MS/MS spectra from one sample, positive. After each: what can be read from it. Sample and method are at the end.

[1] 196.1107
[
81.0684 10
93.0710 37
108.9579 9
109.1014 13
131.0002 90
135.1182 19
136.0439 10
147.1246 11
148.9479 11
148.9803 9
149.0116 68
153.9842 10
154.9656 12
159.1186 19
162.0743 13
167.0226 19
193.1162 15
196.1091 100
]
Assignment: Small ions: 147.1246 C5H15N4O+. RT = 8.6 min

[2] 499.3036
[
98.9856 4
155.0091 19
156.0163 3
173.0206 10 "C3H10O6P+"
229.0507 7
230.0485 3
247.0582 6 "C6H16O8P+"
327.2247 3
327.2889 100 "C20H39O3+"
328.2920 18
347.2327 3
407.2511 3
463.2847 11 "C23H44O7P+ (2 H2O lost)"
464.2831 6
481.2982 7
496.3051 8
496.3398 12
497.3363 9
]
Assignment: Tentatively the lipid LPG 17:0 (C23H47O9P, [M+H]+). A better scan would help confirm this. Estimated probability 0.65. RT = 8.6 min

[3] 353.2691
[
81.0724 9
85.1029 10
107.0833 6
119.0872 9
123.1157 14
135.1192 18
155.1078 6 "C9H15O2+"
159.1168 16 "C12H15+"
163.1491 7 "C12H19+"
165.1238 10
173.1275 11
188.1511 6
243.2102 25 "C18H27+"
261.2224 88 "C18H29O+ (C3H8O3 lost)"
262.2238 23
263.2408 7
332.2289 8
353.2672 100 "C21H37O4+ precursor"
]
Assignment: Tentatively the lipid MG 18:3 (C21H36O4, [M+H]+). Estimated probability 0.64. RT = 8.6 min

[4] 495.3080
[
83.0858 5 "C6H11+"
95.0874 6
98.9850 21 "H4O4P+"
109.1017 5 "C8H13+"
155.0101 100 "C3H8O5P+"
173.0202 38
184.0686 4
229.0466 67 "C6H14O7P+"
230.0531 7
247.0559 23
249.2577 3
305.2823 3
323.2967 3
327.2883 27
421.2765 4
463.2766 4
481.2878 3
495.3072 65 "C24H48O8P+ precursor"
]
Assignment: Likely the lipid LPG O-18:2 (C24H47O8P, [M+H]+). Estimated probability 0.74. RT = 8.6 min

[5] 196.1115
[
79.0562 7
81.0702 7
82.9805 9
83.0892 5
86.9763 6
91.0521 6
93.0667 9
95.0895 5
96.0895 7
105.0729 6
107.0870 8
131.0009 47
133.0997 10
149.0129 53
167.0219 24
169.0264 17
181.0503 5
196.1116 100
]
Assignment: Best ion formula, uncertain: C14H14N+. May be an in-source fragment. Some main peaks are unassigned, so the spectrum may be mixed. RT = 8.6 min

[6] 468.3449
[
75.0457 3
98.9855 2
124.0147 2
142.0267 3 "C2H9NO4P+"
155.0100 3 "C3H8O5P+"
173.0191 2
294.3147 12 "C20H40N+"
295.3183 3
312.3275 3 "C20H42NO+"
327.3234 3
407.2961 1
425.3026 29 "C21H46O6P+ (C2H5N lost)"
426.3078 4
448.3161 2
450.3332 17 "C23H49NO5P+ (H2O lost)"
451.3376 4
466.3296 42
468.3447 100 "C23H51NO6P+ precursor"
]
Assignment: Ion formula C23H51NO6P+; adduct and structure open. Class: Glycerophospholipids. Estimated probability 1.00. RT = 8.6 min

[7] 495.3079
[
83.0874 3
95.0853 8 "C7H11+"
98.9856 20
109.1015 4
111.1174 4
123.1161 4 "C9H15+"
151.1480 3
155.0105 100 "C3H8O5P+"
173.0216 38 "C3H10O6P+"
229.0466 62 "C6H14O7P+"
230.0466 4
247.0574 26 "C6H16O8P+"
249.2557 3
323.2925 3
327.2875 16
421.2750 6
486.3387 4
495.3100 61 "C24H48O8P+ precursor"
]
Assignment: Likely the lipid LPG O-18:2 (C24H47O8P, [M+H]+). Estimated probability 0.74. RT = 8.6 min

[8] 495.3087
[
81.0721 4
83.0854 4
95.0861 8 "C7H11+"
98.9850 24 "H4O4P+"
155.0103 100 "C3H8O5P+"
173.0207 44 "C3H10O6P+"
184.0734 3
229.0460 52
230.0528 6
247.0555 13
249.2570 4
305.2803 7
323.2904 4
327.2883 17
355.3287 3
421.2761 4
466.3263 7
495.3074 63 "C24H48O8P+ precursor"
]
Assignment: Likely the lipid LPG O-18:2 (C24H47O8P, [M+H]+). Estimated probability 0.74. RT = 8.6 min

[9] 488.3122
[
120.9660 4
145.9954 2
154.9385 3
176.9936 14 "C3H7NaO5P+"
210.9697 3
294.3182 4
312.3227 2
362.2761 2
365.3072 4
427.2565 3
445.2690 60 "C21H43NaO6P+ (C2H5N lost)"
446.2746 13
447.2769 2
461.2316 6
485.3114 6
485.8077 3
486.3305 2
488.3120 100 "C23H48NNaO6P+ precursor"
]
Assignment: Tentatively the lipid LPE O-18:1 (C23H48NO6P, [M+Na]+). A better scan would help confirm this. Estimated probability 0.59. RT = 8.7 min

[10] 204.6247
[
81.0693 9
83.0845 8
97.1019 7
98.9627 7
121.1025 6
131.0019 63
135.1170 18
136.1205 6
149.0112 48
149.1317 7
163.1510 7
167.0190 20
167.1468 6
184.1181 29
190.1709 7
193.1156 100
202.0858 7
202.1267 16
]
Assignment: Not annotated. RT = 8.7 min

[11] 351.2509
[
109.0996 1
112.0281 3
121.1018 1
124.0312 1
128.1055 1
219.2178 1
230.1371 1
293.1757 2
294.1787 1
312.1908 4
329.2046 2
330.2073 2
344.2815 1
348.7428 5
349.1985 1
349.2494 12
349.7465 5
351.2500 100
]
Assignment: Ion formula C19H36NaO4+; adduct and structure open. This ion alone may not settle the call. RT = 8.7 min

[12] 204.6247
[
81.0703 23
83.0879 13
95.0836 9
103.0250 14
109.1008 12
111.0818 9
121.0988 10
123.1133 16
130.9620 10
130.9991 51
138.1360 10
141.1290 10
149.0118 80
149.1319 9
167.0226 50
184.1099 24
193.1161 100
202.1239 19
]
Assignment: Not annotated. RT = 8.7 min

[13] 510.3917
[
85.1017 1 "C6H13+"
86.0971 2 "C5H12N+"
88.0408 1
104.1078 31 "C5H14NO+"
105.1111 2
125.0005 6 "C2H6O4P+"
155.0106 2 "C3H8O5P+"
166.0635 1 "C5H13NO3P+"
181.0275 2
184.0728 21 "C5H15NO4P+"
185.0780 1
230.1315 1
240.0996 2 "C8H19NO5P+"
338.3021 4
348.2375 4
348.7440 2
508.3765 22
510.3918 100 "C26H57NO6P+ precursor"
]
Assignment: C26H57NO6P+; most likely C26H56NO6P as [M+H]+. No structure assigned. Class: Glycerophospholipids. Estimated probability 0.96. RT = 8.7 min

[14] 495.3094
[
79.0593 8
81.0710 11
98.9817 10
155.0097 82 "C3H8O5P+"
157.0717 8
173.0214 54 "C3H10O6P+"
188.1111 9
207.1729 8
229.0437 61
230.0514 8
230.0722 8
247.0574 20 "C6H16O8P+"
327.2915 8
355.3372 8
359.3091 8
478.3473 8
493.3788 8
495.3105 100 "C24H48O8P+ precursor"
]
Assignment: Tentatively the lipid LPG O-18:2 (C24H47O8P, [M+H]+). A better scan would help confirm this. Estimated probability 0.52. RT = 8.8 min

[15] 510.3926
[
86.0980 11
88.0426 3
104.1076 57 "C5H14NO+"
105.1105 3
125.0000 17 "C2H6O4P+"
142.0258 5 "C2H9NO4P+"
155.0090 6
181.0258 5 "C5H10O5P+"
184.0733 52 "C5H15NO4P+"
240.0970 7
292.2990 8
338.3050 16
339.3143 4
367.3233 4
423.2868 5 "C21H44O6P+ (C5H13N lost)"
424.2878 3
508.3777 98
510.3906 100 "C26H57NO6P+ precursor"
]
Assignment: Ion formula C26H57NO6P+; adduct and structure open. Class: Glycerophospholipids. Estimated probability 1.00. RT = 8.8 min

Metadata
Organism or sample type: Mus musculus
Instrument: maXis
Preparation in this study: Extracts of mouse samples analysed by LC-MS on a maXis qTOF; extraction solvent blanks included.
This injection: model: MUP-uPA; genotype: wild type
Dataset: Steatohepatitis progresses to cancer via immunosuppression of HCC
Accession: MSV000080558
